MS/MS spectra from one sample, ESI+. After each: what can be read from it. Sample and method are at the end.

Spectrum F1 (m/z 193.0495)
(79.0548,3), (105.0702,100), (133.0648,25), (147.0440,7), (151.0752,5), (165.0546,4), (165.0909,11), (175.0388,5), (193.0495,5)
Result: The ion is C10H9O4+. A better scan would help confirm this. Retention time: 3.2 min.

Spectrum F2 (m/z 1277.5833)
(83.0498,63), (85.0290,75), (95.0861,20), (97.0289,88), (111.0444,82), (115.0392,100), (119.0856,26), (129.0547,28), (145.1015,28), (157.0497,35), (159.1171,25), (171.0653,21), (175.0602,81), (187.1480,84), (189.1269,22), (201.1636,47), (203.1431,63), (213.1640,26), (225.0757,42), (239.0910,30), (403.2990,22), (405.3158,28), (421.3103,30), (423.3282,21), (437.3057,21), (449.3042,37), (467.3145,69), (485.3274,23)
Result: Fragments with one fitting formula: 157.0497 C7H9O4+, 145.1015 C11H13+, 129.0547 C6H9O3+, 115.0392 C5H7O3+, 111.0444 C6H7O2+, 97.0289 C5H5O2+, 85.0290 C4H5O2+, 83.0498 C5H7O+. Retention time: 3.8 min.

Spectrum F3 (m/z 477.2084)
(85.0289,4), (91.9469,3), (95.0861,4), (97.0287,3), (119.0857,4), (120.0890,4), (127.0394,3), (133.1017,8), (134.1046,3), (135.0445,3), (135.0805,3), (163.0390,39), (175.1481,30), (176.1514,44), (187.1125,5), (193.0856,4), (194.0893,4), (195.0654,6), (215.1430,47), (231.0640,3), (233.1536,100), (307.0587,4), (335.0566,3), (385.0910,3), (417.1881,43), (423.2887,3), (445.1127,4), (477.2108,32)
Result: Losses from the precursor: C2H4O2 to 417.1881. Fragments with one fitting formula: 133.1017 C10H13+. Retention time: 3.6 min.

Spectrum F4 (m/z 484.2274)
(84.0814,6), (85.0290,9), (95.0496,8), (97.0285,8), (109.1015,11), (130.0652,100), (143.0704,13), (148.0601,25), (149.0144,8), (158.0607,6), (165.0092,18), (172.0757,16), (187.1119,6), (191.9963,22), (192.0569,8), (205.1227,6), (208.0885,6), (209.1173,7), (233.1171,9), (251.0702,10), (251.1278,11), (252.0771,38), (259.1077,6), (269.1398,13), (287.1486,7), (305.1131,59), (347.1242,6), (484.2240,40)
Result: Fragments with one fitting formula: 143.0704 C7H11O3+, 130.0652 C9H8N+, 109.1015 C8H13+, 97.0285 C5H5O2+, 95.0496 C6H7O+, 85.0290 C4H5O2+, 84.0814 C5H10N+. Possible markers: 130.0652 (indole methylene). Retention time: 2.9 min.

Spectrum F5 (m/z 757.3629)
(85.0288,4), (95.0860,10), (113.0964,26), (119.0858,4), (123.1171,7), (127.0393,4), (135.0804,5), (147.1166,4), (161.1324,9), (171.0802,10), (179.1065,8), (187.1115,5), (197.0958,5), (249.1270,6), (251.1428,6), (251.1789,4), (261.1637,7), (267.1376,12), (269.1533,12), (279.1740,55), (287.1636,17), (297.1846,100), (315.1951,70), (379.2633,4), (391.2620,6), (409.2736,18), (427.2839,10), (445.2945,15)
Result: Fragments with one fitting formula: 161.1324 C12H17+, 135.0804 C9H11O+, 123.1171 C9H15+, 113.0964 C7H13O+, 95.0860 C7H11+. Ranked ion formulas (unconfirmed): C37H57O16+, score 0.74. The first would be C37H56O16 as [M+H]+. Retention time: 3.5 min.

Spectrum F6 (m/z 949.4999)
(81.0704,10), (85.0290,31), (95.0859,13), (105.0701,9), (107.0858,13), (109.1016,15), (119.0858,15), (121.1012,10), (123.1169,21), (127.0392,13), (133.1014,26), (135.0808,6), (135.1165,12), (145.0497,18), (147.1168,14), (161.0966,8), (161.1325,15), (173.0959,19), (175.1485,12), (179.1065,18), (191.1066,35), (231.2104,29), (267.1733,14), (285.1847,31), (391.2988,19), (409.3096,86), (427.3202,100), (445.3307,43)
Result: Tentative composition C46H77O20+. Class: Steroids and steroid derivatives. Retention time: 3.7 min.

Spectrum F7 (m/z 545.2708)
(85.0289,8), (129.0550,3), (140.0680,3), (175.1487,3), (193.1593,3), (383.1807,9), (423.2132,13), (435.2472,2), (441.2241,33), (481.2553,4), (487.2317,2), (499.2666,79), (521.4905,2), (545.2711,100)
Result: Losses from the precursor: CH2O2 to 499.2666. Tentative composition C28H42NaO9+. Retention time: 3.0 min.

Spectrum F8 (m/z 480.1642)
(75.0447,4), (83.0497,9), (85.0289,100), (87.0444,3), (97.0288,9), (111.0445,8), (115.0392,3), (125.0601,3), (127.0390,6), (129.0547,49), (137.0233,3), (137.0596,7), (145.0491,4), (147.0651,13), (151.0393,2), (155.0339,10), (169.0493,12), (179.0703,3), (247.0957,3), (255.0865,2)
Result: Tentative composition C24H27NNaO8+. This ion alone may not settle the call. Retention time: 2.5 min.

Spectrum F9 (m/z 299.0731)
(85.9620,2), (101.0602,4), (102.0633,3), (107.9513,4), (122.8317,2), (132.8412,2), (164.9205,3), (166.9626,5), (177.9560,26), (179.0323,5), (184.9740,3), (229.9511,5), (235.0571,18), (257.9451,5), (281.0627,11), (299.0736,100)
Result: Losses from the precursor: H2O to 281.0627, CH2O2 + H2O to 235.0571. Fragments with one fitting formula: 101.0602 C5H9O2+. Retention time: 1.2 min.

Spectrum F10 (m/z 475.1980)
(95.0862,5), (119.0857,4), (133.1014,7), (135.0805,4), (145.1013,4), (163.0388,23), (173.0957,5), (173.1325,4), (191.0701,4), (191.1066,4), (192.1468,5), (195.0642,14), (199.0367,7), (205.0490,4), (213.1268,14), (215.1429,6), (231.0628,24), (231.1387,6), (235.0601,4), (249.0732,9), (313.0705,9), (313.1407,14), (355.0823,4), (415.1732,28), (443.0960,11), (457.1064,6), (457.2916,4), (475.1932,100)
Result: Fragments with one fitting formula: 173.1325 C13H17+, 145.1013 C11H13+, 135.0805 C9H11O+, 133.1014 C10H13+, 119.0857 C9H11+, 95.0862 C7H11+. Retention time: 3.7 min.

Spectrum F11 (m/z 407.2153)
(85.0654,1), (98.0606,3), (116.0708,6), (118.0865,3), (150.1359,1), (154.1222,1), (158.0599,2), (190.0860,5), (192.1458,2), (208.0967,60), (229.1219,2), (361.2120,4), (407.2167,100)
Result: Fragments with one fitting formula: 118.0865 C5H12NO2+, 116.0708 C5H10NO2+, 98.0606 C5H8NO+. Retention time: 3.1 min.

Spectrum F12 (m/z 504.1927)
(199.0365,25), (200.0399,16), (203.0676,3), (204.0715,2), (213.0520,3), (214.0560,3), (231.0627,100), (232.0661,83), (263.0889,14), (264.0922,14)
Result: Tentative composition C24H32NaO10+. What was isolated is the M+1 isotope of that ion. Retention time: 3.8 min.

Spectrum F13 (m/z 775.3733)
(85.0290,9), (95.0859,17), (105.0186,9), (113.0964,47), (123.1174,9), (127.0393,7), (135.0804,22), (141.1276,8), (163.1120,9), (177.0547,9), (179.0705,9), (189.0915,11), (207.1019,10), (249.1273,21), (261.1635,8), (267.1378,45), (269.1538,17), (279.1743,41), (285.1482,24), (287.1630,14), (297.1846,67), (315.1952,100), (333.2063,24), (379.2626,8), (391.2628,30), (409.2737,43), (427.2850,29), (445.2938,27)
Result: Fragments with one fitting formula: 163.1120 C11H15O+, 141.1276 C9H17O+, 135.0804 C9H11O+, 123.1174 C9H15+, 113.0964 C7H13O+, 105.0186 C3H5O4+, 95.0859 C7H11+, 85.0290 C4H5O2+. Retention time: 3.5 min.

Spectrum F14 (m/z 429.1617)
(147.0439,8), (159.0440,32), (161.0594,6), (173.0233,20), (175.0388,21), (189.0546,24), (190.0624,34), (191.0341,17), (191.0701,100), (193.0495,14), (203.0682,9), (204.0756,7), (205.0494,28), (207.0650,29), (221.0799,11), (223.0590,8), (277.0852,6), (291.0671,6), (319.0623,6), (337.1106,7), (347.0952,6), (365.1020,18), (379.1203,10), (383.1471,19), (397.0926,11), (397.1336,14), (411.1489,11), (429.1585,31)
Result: Ranked ion formulas (unconfirmed): C17H25N4O9+, score 0.42. Retention time: 4.1 min.

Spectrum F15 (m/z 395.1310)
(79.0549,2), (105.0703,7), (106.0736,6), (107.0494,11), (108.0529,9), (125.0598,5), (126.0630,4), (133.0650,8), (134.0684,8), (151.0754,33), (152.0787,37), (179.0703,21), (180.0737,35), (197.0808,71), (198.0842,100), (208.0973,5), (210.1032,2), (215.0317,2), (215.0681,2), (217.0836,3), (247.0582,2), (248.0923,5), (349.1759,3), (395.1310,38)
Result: The ion is C17H24NaO9+. A better scan would help confirm this. Retention time: 3.0 min.

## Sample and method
Organism or sample type: Stachytarpheta cayennensis
MS platform: Q Exactive
Material: plant
Method: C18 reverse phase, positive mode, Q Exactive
Latitude and longitude as deposited: 21.63 N, 158.05 W
Extract: methanol-water (4:1)
Project: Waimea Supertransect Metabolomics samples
